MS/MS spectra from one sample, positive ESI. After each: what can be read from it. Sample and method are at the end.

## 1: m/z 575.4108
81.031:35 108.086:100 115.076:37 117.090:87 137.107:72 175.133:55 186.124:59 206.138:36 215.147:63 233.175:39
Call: Fragments with one fitting formula: 115.076 C6H11O2+. No confident formula. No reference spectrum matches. Observed at 8.8 min.

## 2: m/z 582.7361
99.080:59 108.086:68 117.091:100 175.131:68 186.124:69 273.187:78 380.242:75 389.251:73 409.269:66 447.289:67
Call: Fragments with one fitting formula: 117.091 C6H13O2+. No confident formula. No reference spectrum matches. Observed at 8.8 min.

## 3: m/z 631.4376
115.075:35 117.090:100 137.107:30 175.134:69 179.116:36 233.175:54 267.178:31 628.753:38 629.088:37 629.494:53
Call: Fragments with one fitting formula: 137.107 C8H13N2+. No confident formula. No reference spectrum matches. Observed at 8.8 min.

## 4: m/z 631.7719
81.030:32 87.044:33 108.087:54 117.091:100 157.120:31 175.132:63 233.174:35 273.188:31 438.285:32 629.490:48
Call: Fragments with one fitting formula: 117.091 C6H13O2+, 87.044 C4H7O2+. No confident formula. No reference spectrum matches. Observed at 8.8 min.

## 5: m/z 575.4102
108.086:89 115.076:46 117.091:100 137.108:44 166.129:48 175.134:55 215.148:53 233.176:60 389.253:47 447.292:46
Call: Fragments with one fitting formula: 117.091 C6H13O2+, 115.076 C6H11O2+. No confident formula. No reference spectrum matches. Observed at 8.9 min.

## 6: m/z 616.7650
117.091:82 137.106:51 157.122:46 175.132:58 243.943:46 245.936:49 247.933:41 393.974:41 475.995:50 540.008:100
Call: Likely inorganic or metal-containing ion. A better scan would help confirm this. Estimated probability 0.64. Observed at 8.9 min.

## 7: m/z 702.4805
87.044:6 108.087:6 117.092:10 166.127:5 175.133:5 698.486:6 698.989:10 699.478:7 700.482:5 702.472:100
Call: Fragments with one fitting formula: 117.092 C6H13O2+, 87.044 C4H7O2+. No confident formula. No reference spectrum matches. Observed at 8.9 min.

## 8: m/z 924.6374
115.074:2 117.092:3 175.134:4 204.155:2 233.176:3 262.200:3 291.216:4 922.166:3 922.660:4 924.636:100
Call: No confident formula. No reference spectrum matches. Observed at 8.9 min.

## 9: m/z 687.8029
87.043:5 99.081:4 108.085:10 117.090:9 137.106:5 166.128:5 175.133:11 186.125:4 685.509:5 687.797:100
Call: No confident formula. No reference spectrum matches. Observed at 8.9 min.

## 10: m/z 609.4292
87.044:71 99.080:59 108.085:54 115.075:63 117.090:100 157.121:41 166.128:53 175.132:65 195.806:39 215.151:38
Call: Fragments with one fitting formula: 99.080 C6H11O+, 87.044 C4H7O2+. No confident formula. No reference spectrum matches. Observed at 8.9 min.

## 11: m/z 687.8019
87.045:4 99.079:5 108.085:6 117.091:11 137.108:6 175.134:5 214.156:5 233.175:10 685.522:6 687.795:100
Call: Fragments with one fitting formula: 137.108 C8H13N2+, 117.091 C6H13O2+, 87.045 C4H7O2+. No confident formula. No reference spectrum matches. Observed at 8.9 min.

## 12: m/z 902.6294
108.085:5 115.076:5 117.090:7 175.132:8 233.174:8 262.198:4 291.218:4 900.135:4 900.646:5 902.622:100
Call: No confident formula. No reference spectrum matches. Observed at 8.9 min.

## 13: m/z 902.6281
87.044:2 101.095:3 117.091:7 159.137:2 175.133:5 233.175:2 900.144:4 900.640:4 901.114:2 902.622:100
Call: Fragments with one fitting formula: 87.044 C4H7O2+. No confident formula. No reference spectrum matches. Observed at 8.9 min.

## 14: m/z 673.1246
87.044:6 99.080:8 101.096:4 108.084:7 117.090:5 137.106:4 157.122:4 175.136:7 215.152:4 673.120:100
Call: Fragments with one fitting formula: 157.122 C9H17O2+, 87.044 C4H7O2+. No confident formula. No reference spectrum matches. Observed at 9.0 min.

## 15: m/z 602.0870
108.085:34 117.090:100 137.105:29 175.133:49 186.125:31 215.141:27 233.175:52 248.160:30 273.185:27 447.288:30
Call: No confident formula. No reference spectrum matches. Observed at 9.0 min.

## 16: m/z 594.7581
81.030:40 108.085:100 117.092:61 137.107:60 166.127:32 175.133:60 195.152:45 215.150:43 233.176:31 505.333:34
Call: Fragments with one fitting formula: 137.107 C8H13N2+. No confident formula. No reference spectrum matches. Observed at 9.0 min.

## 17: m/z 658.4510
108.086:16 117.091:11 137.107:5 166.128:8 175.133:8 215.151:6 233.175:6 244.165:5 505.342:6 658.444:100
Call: Fragments with one fitting formula: 137.107 C8H13N2+. No confident formula. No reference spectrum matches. Observed at 9.0 min.

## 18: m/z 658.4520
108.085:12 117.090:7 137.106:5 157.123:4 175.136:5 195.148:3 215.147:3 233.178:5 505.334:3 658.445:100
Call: No confident formula. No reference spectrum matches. Observed at 9.0 min.

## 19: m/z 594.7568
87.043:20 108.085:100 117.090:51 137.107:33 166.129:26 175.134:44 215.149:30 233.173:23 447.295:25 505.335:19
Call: Fragments with one fitting formula: 137.107 C8H13N2+. No confident formula. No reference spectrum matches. Observed at 9.0 min.

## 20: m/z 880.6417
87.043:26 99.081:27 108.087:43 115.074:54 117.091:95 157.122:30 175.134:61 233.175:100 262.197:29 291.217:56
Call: Fragments with one fitting formula: 117.091 C6H13O2+, 99.081 C6H11O+. No confident formula. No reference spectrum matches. Observed at 9.0 min.

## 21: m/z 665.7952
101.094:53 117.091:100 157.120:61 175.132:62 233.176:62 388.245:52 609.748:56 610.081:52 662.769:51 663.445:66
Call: Fragments with one fitting formula: 117.091 C6H13O2+. No confident formula. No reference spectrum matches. Observed at 9.0 min.

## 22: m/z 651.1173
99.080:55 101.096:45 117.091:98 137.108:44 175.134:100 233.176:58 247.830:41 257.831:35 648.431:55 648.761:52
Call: Fragments with one fitting formula: 137.108 C8H13N2+, 101.096 C6H13O+, 99.080 C6H11O+. No confident formula. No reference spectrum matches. Observed at 9.0 min.

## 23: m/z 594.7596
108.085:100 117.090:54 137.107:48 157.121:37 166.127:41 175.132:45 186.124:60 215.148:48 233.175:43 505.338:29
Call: Fragments with one fitting formula: 137.107 C8H13N2+. No confident formula. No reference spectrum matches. Observed at 9.0 min.

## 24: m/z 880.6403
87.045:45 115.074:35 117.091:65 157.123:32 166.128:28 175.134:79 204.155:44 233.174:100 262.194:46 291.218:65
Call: Fragments with one fitting formula: 157.123 C9H17O2+, 117.091 C6H13O2+, 87.045 C4H7O2+. No confident formula. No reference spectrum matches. Observed at 9.0 min.

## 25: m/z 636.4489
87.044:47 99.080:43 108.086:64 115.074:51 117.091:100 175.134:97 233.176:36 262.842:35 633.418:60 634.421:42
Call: Fragments with one fitting formula: 117.091 C6H13O2+, 99.080 C6H11O+, 87.044 C4H7O2+. No confident formula. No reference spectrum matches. Observed at 9.0 min.

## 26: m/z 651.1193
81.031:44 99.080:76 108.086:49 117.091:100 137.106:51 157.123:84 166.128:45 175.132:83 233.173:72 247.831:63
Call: Fragments with one fitting formula: 157.123 C9H17O2+, 117.091 C6H13O2+. No confident formula. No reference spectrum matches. Observed at 9.0 min.

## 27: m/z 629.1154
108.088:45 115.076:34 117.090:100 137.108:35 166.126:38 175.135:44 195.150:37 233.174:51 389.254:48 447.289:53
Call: Fragments with one fitting formula: 137.108 C8H13N2+, 115.076 C6H11O2+. No confident formula. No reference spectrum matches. Observed at 9.0 min.

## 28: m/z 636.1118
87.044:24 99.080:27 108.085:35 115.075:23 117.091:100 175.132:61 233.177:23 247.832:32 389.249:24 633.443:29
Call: Fragments with one fitting formula: 117.091 C6H13O2+, 87.044 C4H7O2+. No confident formula. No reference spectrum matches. Observed at 9.1 min.

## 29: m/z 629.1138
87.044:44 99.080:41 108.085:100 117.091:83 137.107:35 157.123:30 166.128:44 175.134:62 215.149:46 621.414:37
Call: Fragments with one fitting formula: 137.107 C8H13N2+, 117.091 C6H13O2+, 99.080 C6H11O+, 87.044 C4H7O2+. No confident formula. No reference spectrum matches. Observed at 9.1 min.

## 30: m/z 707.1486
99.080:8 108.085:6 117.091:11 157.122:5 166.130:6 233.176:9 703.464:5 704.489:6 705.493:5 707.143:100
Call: Fragments with one fitting formula: 157.122 C9H17O2+, 117.091 C6H13O2+. No confident formula. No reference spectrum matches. Observed at 9.1 min.

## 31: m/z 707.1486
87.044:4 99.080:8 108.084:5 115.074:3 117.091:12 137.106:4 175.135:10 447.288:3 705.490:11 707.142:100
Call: Fragments with one fitting formula: 117.091 C6H13O2+, 99.080 C6H11O+, 87.044 C4H7O2+. No confident formula. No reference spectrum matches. Observed at 9.1 min.

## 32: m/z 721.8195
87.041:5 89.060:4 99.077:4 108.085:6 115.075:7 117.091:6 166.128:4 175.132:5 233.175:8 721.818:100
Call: Fragments with one fitting formula: 117.091 C6H13O2+, 89.060 C4H9O2+. Often a marker: 89.060 (polyethylene glycol unit); isomers are possible. No confident formula. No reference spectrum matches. Observed at 9.1 min.

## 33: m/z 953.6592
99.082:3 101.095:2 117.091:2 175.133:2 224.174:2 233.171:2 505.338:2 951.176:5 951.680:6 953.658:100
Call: Fragments with one fitting formula: 117.091 C6H13O2+. No confident formula. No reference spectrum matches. Observed at 9.1 min.

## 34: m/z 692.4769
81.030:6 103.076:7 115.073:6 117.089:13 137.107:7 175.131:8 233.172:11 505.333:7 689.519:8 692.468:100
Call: Fragments with one fitting formula: 137.107 C8H13N2+, 103.076 C5H11O2+. No confident formula. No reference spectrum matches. Observed at 9.1 min.
